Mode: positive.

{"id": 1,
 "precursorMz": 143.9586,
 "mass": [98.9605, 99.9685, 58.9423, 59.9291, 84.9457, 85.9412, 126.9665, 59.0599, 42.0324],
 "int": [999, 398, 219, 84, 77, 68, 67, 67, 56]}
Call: Likely inorganic or metal-containing ion. Confidence 0.80. Retention 9.9 min.

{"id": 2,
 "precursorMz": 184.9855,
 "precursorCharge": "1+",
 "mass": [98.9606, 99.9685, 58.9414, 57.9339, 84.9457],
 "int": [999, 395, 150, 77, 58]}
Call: Likely inorganic or metal-containing ion. Confidence 0.80. Retention 9.9 min.

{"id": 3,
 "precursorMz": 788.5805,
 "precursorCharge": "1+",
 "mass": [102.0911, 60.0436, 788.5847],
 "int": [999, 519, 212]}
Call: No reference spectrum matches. No formula scored well. Small ions: 102.0911 C5H12NO+, 60.0436 C2H6NO+. Retention 9.8 min.

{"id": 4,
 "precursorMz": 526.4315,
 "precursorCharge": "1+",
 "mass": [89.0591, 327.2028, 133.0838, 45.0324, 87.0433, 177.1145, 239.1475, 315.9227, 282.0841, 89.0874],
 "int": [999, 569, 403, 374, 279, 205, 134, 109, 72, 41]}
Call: Ion formula C27H60NO8+; adduct and structure open. A better scan would help confirm this. Confidence 0.97. Retention 9.6 min.
Fragment ions: 239.1475: C10H23O6+; 87.0433: C4H7O2+; 45.0324: C2H5O+

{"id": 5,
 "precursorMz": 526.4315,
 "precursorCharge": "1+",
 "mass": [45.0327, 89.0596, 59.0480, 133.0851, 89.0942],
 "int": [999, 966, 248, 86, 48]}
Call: Best ion formula, uncertain: C27H60NO8+. A better scan would help confirm this. Confidence 0.87. Retention 9.6 min.
Fragment ions: 45.0327: C2H5O+
Chance of each structure for C27H56O8 [M+NH4]+: CCCCCCCCCCCCCOCCOCCOCCOCCOCCOCCOCCO, p=0.11; CCCCCCCCCCCC(C)OCCOCCOCCOCCOCCOCCOCCO (in silico), p=0.03; CC(C)CCCCCCCCCCOCCOCCOCCOCCOCCOCCOCCO, p=0.03; not listed, p=0.83

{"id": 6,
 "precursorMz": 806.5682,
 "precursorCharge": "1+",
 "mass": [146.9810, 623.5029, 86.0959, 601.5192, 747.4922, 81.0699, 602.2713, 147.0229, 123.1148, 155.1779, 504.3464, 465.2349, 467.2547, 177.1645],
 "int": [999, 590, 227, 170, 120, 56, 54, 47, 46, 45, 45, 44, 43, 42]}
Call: Best ion formula, uncertain: C44H82NNaO8P+. Likely class: Glycerophospholipids. Confidence 0.63. Retention 9.8 min.
Fragment ions: 747.4922: C41H73NaO8P+ loss of C3H9N; 601.5192: C39H69O4+; 504.3464: C26H51NO6P+; 465.2349: C23H39NaO6P+; 146.9810: C2H5NaO4P+; 86.0959: C5H12N+; 81.0699: C6H9+

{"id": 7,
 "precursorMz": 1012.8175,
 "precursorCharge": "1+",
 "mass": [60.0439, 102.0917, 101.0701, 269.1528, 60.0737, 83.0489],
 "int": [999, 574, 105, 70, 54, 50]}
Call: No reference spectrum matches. No formula scored well. Small ions: 102.0917 C5H12NO+, 101.0701 C4H9N2O+, 60.0439 C2H6NO+. Retention 9.7 min.

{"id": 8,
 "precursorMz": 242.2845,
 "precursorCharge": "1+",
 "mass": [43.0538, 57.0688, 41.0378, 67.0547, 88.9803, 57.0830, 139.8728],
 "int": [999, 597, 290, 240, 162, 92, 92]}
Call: Ion formula C16H36N+; adduct and structure open. Likely class: Organonitrogen compounds. A better scan would help confirm this. Confidence 0.98. Retention 9.9 min.
Fragment ions: 57.0688: C4H9+; 43.0538: C3H7+; 41.0378: C3H5+

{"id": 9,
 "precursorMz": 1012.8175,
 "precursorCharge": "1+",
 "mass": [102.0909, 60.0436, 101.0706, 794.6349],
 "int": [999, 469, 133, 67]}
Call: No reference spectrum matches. No formula scored well. Small ions: 101.0706 C4H9N2O+, 60.0436 C2H6NO+. Retention 9.7 min.

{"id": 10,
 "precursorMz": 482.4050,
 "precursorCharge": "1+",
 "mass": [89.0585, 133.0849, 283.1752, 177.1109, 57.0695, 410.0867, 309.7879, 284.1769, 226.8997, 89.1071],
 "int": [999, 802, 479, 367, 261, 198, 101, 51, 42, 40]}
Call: Likely formula C25H52O7 ([M+NH4]+, ion C25H56NO7+). Likely class: Organooxygen compounds. A better scan would help confirm this. Confidence 0.88. Retention 9.7 min.
Fragment ions: 283.1752: C12H27O7+; 57.0695: C4H9+
Chance of each structure for C25H52O7 [M+NH4]+: CCCCCCCCCCCCCOCCOCCOCCOCCOCCOCCO, p=0.20; CCCCCCCCCCCC(C)OCCOCCOCCOCCOCCOCCO (in silico), p=0.09; not listed, p=0.71

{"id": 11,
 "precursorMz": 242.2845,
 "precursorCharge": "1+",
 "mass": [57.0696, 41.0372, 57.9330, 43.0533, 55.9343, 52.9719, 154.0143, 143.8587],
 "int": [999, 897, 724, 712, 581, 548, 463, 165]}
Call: Ion formula C16H36N+; adduct and structure open. A better scan would help confirm this. Retention 9.9 min.

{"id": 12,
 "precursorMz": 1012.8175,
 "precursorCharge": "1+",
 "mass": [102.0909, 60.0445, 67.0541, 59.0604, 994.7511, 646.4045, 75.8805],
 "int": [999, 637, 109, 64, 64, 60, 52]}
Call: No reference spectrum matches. No formula scored well. Small ions: 67.0541 C5H7+, 60.0445 C2H6NO+, 59.0604 C2H7N2+. Retention 9.6 min.

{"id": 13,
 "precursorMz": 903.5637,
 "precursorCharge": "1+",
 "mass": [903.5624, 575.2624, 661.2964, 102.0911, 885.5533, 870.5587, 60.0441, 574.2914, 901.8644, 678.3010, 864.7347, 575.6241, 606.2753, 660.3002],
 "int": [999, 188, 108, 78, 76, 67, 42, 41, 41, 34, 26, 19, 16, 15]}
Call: Likely formula C55H74N4O7 ([M+H]+, ion C55H75N4O7+). Likely class: Tetrapyrroles and derivatives. A better scan would help confirm this. Confidence 0.88. Retention 9.5 min.
Fragment ions: 903.5624: precursor; 885.5533: C55H73N4O6+ loss of H2O; 678.3010: C39H42N4O7+•; 575.2624: C35H35N4O4+; 102.0911: C5H12NO+; 60.0441: C2H6NO+

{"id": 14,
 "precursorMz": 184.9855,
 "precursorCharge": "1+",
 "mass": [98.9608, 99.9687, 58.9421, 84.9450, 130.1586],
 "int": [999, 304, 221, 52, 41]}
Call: Likely inorganic or metal-containing ion. Confidence 0.80. Retention 9.9 min.

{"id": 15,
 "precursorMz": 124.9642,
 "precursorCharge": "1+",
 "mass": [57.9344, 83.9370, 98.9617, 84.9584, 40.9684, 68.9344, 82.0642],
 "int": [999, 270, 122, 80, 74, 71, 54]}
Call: Likely inorganic or metal-containing ion. Confidence 0.80. Retention 9.9 min.

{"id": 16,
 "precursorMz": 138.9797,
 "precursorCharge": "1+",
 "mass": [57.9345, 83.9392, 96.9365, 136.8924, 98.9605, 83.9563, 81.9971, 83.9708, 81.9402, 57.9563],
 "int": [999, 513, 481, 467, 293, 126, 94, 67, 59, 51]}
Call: Likely inorganic or metal-containing ion. Confidence 0.65. Retention 9.9 min.

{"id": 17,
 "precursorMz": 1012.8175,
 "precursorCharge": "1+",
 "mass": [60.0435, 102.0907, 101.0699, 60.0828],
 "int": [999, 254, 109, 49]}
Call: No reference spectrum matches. No formula scored well. Small ions: 101.0699 C4H9N2O+, 60.0435 C2H6NO+. Retention 9.7 min.

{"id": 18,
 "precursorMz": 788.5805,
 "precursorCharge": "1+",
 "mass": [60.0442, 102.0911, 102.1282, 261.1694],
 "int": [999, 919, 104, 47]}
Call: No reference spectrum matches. No formula scored well. Small ions: 102.1282 C6H16N+, 102.0911 C5H12NO+, 60.0442 C2H6NO+. Retention 9.5 min.

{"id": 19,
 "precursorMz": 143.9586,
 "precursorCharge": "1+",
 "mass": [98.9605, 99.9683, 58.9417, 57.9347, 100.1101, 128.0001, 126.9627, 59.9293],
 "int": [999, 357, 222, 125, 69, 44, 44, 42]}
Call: Likely inorganic or metal-containing ion. Confidence 0.80. Retention 9.9 min.

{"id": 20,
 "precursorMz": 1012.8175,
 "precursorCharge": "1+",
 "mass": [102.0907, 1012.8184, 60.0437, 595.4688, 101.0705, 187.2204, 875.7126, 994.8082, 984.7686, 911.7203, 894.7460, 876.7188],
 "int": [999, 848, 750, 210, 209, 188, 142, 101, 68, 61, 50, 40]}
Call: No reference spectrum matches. No formula scored well. Small ions: 101.0705 C4H9N2O+, 60.0437 C2H6NO+. Retention 9.6 min.

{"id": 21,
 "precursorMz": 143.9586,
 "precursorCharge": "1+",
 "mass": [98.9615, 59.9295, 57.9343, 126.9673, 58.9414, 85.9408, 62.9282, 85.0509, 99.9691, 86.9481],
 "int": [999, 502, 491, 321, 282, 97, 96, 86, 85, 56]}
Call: Likely inorganic or metal-containing ion. Confidence 0.80. Retention 9.9 min.

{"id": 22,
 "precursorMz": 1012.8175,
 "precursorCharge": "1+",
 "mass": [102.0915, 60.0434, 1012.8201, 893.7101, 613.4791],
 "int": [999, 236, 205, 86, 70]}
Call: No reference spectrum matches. No formula scored well. Small ions: 102.0915 C5H12NO+, 60.0434 C2H6NO+. Retention 9.6 min.

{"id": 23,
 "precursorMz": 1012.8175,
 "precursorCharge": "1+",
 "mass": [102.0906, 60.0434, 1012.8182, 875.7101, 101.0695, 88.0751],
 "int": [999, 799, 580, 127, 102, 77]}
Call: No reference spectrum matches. No formula scored well. Small ions: 88.0751 C4H10NO+, 60.0434 C2H6NO+. Retention 9.7 min.

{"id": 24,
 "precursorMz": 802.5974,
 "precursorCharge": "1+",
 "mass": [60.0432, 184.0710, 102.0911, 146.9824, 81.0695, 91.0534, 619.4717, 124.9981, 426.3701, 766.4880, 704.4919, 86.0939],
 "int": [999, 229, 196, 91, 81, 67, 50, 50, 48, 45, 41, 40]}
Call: Best ion formula, uncertain: C44H85NO9P+. Retention 9.8 min.

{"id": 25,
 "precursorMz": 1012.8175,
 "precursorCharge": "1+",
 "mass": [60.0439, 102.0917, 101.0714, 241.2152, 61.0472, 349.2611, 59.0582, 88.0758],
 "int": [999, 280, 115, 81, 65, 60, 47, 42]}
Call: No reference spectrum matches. No formula scored well. Small ions: 102.0917 C5H12NO+, 101.0714 C4H9N2O+, 60.0439 C2H6NO+. Retention 9.6 min.

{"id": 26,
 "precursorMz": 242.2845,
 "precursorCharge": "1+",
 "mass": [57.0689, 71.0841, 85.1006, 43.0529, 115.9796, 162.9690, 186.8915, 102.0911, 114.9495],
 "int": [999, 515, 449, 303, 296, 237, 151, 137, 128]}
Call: Ion formula C16H36N+; adduct and structure open. A better scan would help confirm this. Retention 9.9 min.

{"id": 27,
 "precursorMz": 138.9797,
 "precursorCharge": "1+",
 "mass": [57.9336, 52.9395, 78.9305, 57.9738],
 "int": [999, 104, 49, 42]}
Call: Likely inorganic or metal-containing ion. Confidence 0.65. Retention 9.9 min.

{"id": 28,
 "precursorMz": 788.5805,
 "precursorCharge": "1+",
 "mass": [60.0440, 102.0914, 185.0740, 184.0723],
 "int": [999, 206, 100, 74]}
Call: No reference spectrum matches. No formula scored well. Small ions: 102.0914 C5H12NO+, 60.0440 C2H6NO+. Retention 9.8 min.

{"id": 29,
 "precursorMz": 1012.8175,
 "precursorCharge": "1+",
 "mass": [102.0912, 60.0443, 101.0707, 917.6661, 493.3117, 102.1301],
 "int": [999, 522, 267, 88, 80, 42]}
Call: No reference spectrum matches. No formula scored well. Small ions: 102.0912 C5H12NO+, 101.0707 C4H9N2O+, 60.0443 C2H6NO+. Retention 9.6 min.

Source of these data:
Species: Thapsia garganica
Preparation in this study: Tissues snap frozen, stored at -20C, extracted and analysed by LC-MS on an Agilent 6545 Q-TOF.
Study: Thapsia Chemical Defense
